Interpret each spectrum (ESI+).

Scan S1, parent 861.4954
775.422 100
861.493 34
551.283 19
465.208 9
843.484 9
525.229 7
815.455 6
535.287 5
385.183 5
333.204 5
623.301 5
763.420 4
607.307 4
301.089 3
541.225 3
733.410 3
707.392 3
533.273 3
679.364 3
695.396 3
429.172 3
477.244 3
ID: Best ion formula, uncertain: C45H74NaO14+. (p = 0.53). It comes off at 8.1 min.
Peak formulas, by exact mass: m/z 333.204 C18H30NaO4+; m/z 385.183 C17H30NaO8+; m/z 525.229 C24H38NaO11+; m/z 623.301 C30H48NaO12+; m/z 763.420 C39H64NaO13+ (C6H10O lost); m/z 775.422 C40H64NaO13+ (C5H10O lost); m/z 815.455 C43H68NaO13+ (C2H6O lost); m/z 843.484 C45H72NaO13+ (H2O lost); m/z 861.493 precursor

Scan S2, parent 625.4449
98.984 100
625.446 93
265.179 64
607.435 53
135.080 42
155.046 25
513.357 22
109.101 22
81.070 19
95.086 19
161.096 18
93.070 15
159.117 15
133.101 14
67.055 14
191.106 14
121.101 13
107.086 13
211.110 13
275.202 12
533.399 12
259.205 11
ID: Mass differences fit H2O to 607.435. Small ions: 159.117 C12H15+, 135.080 C9H11O+, 133.101 C10H13+, 109.101 C8H13+, 107.086 C8H11+, 95.086 C7H11+, 93.070 C7H9+, 81.070 C6H9+. Formula candidates: C37H62NaO6+ (score 0.18, explains 93%). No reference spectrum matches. It comes off at 8.4 min.

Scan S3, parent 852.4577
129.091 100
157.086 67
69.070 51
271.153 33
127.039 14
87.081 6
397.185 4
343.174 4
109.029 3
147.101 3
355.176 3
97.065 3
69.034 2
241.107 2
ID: Small ions: 157.086 C8H13O3+, 129.091 C7H13O2+, 127.039 C6H7O3+, 87.081 C5H11O+, 69.070 C5H9+. No confident formula. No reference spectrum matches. It comes off at 7.9 min.

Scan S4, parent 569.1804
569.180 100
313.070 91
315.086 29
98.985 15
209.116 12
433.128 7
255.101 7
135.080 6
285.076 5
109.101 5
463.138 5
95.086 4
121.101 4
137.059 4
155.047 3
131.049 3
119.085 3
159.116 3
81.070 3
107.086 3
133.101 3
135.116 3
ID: Small ions: 135.080 C9H11O+, 109.101 C8H13+. No confident formula. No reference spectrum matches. It comes off at 7.6 min.

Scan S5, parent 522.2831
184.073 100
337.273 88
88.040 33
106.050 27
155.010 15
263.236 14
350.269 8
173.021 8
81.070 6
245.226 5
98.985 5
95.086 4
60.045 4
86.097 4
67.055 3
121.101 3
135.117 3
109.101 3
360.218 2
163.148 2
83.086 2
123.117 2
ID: Likely the lipid LPS 18:2 (C24H44NO9P, [M+H]+). (p = 0.80). It comes off at 8.5 min.
Peak formulas, by exact mass: m/z 81.070 C6H9+; m/z 88.040 C3H6NO2+; m/z 95.086 C7H11+; m/z 98.985 H4O4P+; m/z 106.050 C3H8NO3+; m/z 155.010 C3H8O5P+; m/z 173.021 C3H10O6P+; m/z 184.073 C5H15NO4P+; m/z 245.226 C18H29+; m/z 263.236 C18H31O+; m/z 337.273 C21H37O3+; m/z 350.269 C21H36NO3+

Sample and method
Sample origin: Cladrastis kentukea
Instrument: Orbitrap Fusion
Material: leaf
Setting: botanical garden, adult live plants
Study: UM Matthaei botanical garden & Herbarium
